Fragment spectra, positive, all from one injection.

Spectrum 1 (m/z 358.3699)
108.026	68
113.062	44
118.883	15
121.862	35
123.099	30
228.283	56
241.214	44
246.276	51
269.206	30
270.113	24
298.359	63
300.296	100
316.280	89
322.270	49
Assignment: Best ion formula, uncertain: C22H48NO2+. Observed at 32.7 min.

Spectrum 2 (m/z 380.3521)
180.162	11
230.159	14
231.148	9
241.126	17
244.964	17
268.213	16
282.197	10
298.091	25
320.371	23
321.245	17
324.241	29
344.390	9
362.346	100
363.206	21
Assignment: Best ion formula, uncertain: C22H47NNaO2+. Another ion of the same compound would help confirm this. Observed at 32.7 min.

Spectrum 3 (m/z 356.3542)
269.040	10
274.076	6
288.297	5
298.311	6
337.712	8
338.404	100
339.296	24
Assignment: Ion formula C22H46NO2+; adduct and structure open. Some main peaks are unassigned, so the spectrum may be mixed. Observed at 32.8 min.

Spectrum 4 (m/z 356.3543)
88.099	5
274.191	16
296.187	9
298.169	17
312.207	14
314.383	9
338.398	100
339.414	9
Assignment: Ion formula C22H46NO2+; adduct and structure open. Some main peaks are unassigned, so the spectrum may be mixed. Observed at 32.6 min.

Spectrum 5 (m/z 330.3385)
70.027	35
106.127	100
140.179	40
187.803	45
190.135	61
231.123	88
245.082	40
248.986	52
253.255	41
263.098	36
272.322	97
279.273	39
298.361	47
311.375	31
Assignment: Ion formula C20H44NO2+; adduct and structure open. Some main peaks are unassigned, so the spectrum may be mixed. Observed at 32.8 min.

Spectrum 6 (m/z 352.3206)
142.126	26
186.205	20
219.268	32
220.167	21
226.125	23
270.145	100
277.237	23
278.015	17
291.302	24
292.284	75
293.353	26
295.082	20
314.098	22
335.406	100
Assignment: Best ion formula, uncertain: C20H43NNaO2+. Another ion of the same compound would help confirm this. Some main peaks are unassigned, so the spectrum may be mixed. Observed at 32.8 min.

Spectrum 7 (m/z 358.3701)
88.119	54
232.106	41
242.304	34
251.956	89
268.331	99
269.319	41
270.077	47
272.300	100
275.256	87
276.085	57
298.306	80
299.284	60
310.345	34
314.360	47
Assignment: Best ion formula, uncertain: C22H48NO2+. Some main peaks are unassigned, so the spectrum may be mixed. Observed at 32.9 min.

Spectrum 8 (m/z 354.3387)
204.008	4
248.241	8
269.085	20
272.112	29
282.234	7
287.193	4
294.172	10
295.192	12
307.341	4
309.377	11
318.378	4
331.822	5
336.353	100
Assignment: Best ion formula, uncertain: C22H44NO2+. Some main peaks are unassigned, so the spectrum may be mixed. Observed at 32.6 min.

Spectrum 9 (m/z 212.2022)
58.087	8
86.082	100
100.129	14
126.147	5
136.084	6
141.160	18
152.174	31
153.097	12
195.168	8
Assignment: Best ion formula, uncertain: C13H26NO+. A better scan would help confirm this. Some main peaks are unassigned, so the spectrum may be mixed. Observed at 32.6 min.

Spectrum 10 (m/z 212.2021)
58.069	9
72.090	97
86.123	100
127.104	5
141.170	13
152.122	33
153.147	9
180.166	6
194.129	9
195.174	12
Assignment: Ion formula C13H26NO+; adduct and structure open. A better scan would help confirm this. Some main peaks are unassigned, so the spectrum may be mixed. Observed at 32.7 min.

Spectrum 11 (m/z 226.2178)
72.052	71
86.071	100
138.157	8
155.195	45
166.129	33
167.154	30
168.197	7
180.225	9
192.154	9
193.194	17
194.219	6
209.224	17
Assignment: Best ion formula, uncertain: C14H28NO+. A better scan would help confirm this. Some main peaks are unassigned, so the spectrum may be mixed. Observed at 32.8 min.

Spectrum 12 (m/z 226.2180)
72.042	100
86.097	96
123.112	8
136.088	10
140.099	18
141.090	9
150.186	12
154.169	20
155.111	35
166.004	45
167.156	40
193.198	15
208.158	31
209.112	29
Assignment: Best ion formula, uncertain: C14H28NO+. A better scan would help confirm this. Some main peaks are unassigned, so the spectrum may be mixed. Observed at 32.7 min.

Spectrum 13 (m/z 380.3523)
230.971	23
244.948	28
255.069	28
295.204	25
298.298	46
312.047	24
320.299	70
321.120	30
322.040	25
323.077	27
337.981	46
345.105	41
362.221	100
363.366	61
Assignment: Best ion formula, uncertain: C22H47NNaO2+. Another ion of the same compound would help confirm this. Some main peaks are unassigned, so the spectrum may be mixed. Observed at 32.9 min.

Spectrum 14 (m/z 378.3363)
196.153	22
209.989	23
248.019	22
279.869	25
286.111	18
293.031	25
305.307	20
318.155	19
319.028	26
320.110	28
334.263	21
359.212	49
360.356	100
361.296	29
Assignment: Ion formula C22H45NNaO2+; adduct and structure open. Another ion of the same compound would help confirm this. Some main peaks are unassigned, so the spectrum may be mixed. Observed at 32.7 min.

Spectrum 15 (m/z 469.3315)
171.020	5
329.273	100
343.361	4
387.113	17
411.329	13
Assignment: Best ion formula, uncertain: C28H46NaO4+. A better scan would help confirm this. Some main peaks are unassigned, so the spectrum may be mixed. Observed at 32.6 min.

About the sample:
Sample origin: Homo sapiens
Mass spectrometer: LTQ Orbitrap Velos
Material: cells
Strain: HEK293T
Time: 48 h
Treatment: viral protein NSP4 plasmid
Data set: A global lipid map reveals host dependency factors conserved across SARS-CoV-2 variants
